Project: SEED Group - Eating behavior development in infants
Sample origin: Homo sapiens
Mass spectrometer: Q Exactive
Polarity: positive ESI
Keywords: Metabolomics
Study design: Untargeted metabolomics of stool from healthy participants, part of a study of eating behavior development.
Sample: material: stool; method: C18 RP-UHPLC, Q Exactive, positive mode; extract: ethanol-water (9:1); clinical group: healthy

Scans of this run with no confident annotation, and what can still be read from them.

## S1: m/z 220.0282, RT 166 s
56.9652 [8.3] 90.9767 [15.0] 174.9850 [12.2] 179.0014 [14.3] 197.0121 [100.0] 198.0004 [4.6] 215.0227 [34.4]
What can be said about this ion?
Likely metal adduct ion. (p = 0.87)

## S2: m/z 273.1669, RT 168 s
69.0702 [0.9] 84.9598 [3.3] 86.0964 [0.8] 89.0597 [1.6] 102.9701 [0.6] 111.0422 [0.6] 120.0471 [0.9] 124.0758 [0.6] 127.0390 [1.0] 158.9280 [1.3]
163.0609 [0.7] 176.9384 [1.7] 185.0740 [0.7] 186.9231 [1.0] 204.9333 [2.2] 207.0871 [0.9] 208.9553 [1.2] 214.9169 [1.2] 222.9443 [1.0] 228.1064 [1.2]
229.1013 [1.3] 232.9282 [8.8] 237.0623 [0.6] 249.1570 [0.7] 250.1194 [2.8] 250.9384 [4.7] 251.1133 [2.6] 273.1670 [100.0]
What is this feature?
The ion is C12H26NaO5+. This ion alone may not settle the call.

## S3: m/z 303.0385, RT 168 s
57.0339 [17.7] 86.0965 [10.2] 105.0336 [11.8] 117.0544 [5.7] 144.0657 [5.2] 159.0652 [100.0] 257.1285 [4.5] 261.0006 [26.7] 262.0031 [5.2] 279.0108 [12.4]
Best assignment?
Small ions: 144.0657 C6H10NO3+, 117.0544 C5H9O3+, 86.0965 C5H12N+, 57.0339 C3H5O+.

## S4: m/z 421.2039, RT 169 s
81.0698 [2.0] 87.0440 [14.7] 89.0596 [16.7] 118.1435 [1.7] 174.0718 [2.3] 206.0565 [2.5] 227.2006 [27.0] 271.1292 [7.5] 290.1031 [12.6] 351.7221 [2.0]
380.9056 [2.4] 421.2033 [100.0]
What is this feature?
Tentatively COC(=O)COCCOCCOCCOCCOCCOCCOCCO (C17H34O10, [M+Na]+). This ion alone may not settle the call. (p = 0.54).
Annotated peaks: 81.0698 C6H9+; 87.0440 C4H7O2+; 89.0596 C4H9O2+; 227.2006 C14H27O2+; 421.2033 C17H34NaO10+ precursor

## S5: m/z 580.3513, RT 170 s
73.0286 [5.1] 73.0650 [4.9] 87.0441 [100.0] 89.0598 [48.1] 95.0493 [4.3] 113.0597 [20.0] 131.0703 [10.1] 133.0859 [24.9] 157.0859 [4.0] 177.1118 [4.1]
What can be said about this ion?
Tentative composition C24H54NO14+. Likely class: Organooxygen compounds. (p = 0.66).
Annotated peaks: 73.0286 C3H5O2+; 73.0650 C4H9O+; 87.0441 C4H7O2+; 89.0598 C4H9O2+; 95.0493 C6H7O+; 113.0597 C6H9O2+; 131.0703 C6H11O3+; 157.0859 C8H13O3+
Ranked candidates for C24H50O14 [M+NH4]+: OCCOCCOCCOCCOCCOCCOCCOCCOCCOCCOCCOCCOO (20%); OCCOCCOCCOCCOCCOCCOOCCOCCOCCOCCOCCOCCO (4%); none of these (76%)

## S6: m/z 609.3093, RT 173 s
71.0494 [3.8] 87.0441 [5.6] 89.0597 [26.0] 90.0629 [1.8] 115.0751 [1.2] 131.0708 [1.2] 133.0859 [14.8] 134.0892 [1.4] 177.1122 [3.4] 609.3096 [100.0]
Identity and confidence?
Likely formula C26H50O14 ([M+Na]+, ion C26H50NaO14+). This ion alone may not settle the call. (p = 0.76).
Annotated peaks: 71.0494 C4H7O+; 87.0441 C4H7O2+; 89.0597 C4H9O2+; 115.0751 C6H11O2+; 131.0708 C6H11O3+; 609.3096 C26H50NaO14+ precursor

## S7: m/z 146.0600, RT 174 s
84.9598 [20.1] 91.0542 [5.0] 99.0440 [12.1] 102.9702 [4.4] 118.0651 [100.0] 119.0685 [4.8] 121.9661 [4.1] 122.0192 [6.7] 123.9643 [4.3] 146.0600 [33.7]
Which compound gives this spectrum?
The ion is C9H8NO+. This scan alone may not settle the call. (p = 0.98).
Annotated peaks: 91.0542 C7H7+ (C2HNO lost); 118.0651 C8H8N+ (CO lost); 146.0600 C9H8NO+ precursor

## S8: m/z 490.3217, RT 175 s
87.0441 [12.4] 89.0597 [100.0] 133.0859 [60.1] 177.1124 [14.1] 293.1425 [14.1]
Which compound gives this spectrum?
[M+NH4]+ of C21H44O11, probably COCCOCCOCCOCCOCCOCCOCCOCCOCCOCCO. Likely class: Organooxygen compounds. (p = 0.72).
Annotated peaks: 87.0441 C4H7O2+; 89.0597 C4H9O2+
Ranked candidates for C21H44O11 [M+NH4]+: COCCOCCOCCOCCOCCOCCOCCOCCOCCOCCO (72%); none of these (28%)

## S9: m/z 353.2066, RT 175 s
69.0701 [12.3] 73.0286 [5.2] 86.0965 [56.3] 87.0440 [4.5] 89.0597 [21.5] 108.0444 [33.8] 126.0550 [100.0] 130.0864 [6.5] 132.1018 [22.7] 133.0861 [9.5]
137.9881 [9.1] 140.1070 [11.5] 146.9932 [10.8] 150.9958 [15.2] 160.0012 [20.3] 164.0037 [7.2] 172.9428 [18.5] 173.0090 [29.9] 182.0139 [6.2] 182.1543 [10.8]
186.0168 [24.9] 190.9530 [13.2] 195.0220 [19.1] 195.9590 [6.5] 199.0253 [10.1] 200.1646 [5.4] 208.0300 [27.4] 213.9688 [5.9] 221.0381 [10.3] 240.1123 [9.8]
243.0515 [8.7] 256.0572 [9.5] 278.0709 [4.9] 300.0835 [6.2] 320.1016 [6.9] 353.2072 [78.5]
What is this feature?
Tentative composition C18H29N2O5+. (p = 0.65).
Annotated peaks: 69.0701 C5H9+; 73.0286 C3H5O2+; 86.0965 C5H12N+; 87.0440 C4H7O2+; 108.0444 C6H6NO+; 126.0550 C6H8NO2+; 130.0864 C6H12NO2+; 132.1018 C6H14NO2+; 140.1070 C8H14NO+; 182.1543 C11H20NO+; 200.1646 C11H22NO2+; 353.2072 C18H29N2O5+ precursor

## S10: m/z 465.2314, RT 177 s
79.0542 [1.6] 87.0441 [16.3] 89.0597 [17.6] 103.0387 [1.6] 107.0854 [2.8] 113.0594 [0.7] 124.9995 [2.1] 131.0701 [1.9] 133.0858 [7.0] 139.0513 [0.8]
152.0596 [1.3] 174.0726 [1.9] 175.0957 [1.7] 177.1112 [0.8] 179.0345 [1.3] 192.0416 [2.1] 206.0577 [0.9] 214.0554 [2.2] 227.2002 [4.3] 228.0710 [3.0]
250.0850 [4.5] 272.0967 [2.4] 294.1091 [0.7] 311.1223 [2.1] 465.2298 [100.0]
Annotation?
Likely formula C19H38O11 ([M+Na]+, ion C19H38NaO11+). This ion alone may not settle the call. (p = 0.81).
Annotated peaks: 79.0542 C6H7+; 87.0441 C4H7O2+; 89.0597 C4H9O2+; 103.0387 C4H7O3+; 107.0854 C8H11+; 113.0594 C6H9O2+; 131.0701 C6H11O3+; 175.0957 C8H15O4+; 179.0345 C9H7O4+; 192.0416 C10H8O4+•; 227.2002 C14H27O2+; 465.2298 C19H38NaO11+ precursor

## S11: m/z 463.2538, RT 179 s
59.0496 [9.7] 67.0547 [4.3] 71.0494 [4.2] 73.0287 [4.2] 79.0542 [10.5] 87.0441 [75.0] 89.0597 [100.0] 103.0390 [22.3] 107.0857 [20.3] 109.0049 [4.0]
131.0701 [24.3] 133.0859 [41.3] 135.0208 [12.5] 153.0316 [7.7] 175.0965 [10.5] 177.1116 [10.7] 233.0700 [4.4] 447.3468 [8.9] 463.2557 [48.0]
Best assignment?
Tentative composition C22H39O10+. (p = 0.69).
Annotated peaks: 59.0496 C3H7O+; 67.0547 C5H7+; 71.0494 C4H7O+; 73.0287 C3H5O2+; 79.0542 C6H7+; 87.0441 C4H7O2+; 89.0597 C4H9O2+; 103.0390 C4H7O3+; 107.0857 C8H11+; 131.0701 C6H11O3+; 175.0965 C8H15O4+; 463.2557 C22H39O10+ precursor
Ranked candidates for C22H38O10 [M+H]+: OCCOCCOCCOCCOc1ccc(OCCOCCOCCOCCO)cc1 (14%); OCCOCCOCCOCCOc1cccc(OCCOCCOCCOCCO)c1 (7%); OCCOCCOCCOCCOCCOCCOCCOC(CO)Oc1ccccc1 (3%); none of these (76%)

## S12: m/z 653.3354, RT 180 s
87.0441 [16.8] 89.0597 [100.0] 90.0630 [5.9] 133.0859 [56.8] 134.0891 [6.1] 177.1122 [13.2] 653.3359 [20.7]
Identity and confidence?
Tentative formulas, best first: C30H53O15+ (83% of fragment height). Top candidate: [M+H]+ of C30H52O15. If C30H53O15+: fragment formulas: 89.0597 C4H9O2+, 87.0441 C4H7O2+.

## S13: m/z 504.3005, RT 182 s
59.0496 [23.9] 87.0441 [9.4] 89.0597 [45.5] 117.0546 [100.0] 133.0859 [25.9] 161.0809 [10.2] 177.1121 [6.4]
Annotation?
[M+NH4]+ of C21H42O12, probably COC(=O)COCCOCCOCCOCCOCCOCCOCCOCCOCCO. Likely class: Carboxylic acids and derivatives. (p = 0.78).
Annotated peaks: 59.0496 C3H7O+; 87.0441 C4H7O2+; 89.0597 C4H9O2+ from *CCOCCO; 117.0546 C5H9O3+; 161.0809 C7H13O4+
Ranked candidates for C21H42O12 [M+NH4]+: COC(=O)COCCOCCOCCOCCOCCOCCOCCOCCOCCO (78%); none of these (22%)

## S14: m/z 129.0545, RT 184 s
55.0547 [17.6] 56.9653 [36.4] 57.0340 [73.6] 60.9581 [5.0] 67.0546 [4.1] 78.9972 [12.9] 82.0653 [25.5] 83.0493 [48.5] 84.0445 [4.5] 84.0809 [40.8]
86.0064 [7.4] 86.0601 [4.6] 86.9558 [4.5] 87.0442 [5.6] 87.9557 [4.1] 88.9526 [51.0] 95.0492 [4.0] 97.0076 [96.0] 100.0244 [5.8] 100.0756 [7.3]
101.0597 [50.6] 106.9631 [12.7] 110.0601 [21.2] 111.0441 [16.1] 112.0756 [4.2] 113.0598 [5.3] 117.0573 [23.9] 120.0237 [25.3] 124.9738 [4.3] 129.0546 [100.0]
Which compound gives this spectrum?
Neutral losses: H2O to 111.0441, CO to 101.0597, CH2O2 to 83.0493, C2H2O3 to 55.0547. Small ions: 113.0598 C6H9O2+, 111.0441 C6H7O2+, 101.0597 C5H9O2+, 87.0442 C4H7O2+, 83.0493 C5H7O+, 57.0340 C3H5O+, 55.0547 C4H7+.

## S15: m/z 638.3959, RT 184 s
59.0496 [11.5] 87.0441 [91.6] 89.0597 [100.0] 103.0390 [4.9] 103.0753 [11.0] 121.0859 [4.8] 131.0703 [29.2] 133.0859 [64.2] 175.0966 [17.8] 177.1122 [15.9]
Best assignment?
Likely formula C27H56O15 ([M+NH4]+, ion C27H60NO15+). (p = 0.72).
Annotated peaks: 59.0496 C3H7O+; 87.0441 C4H7O2+; 89.0597 C4H9O2+; 103.0390 C4H7O3+; 103.0753 C5H11O2+; 121.0859 C5H13O3+; 131.0703 C6H11O3+; 175.0966 C8H15O4+
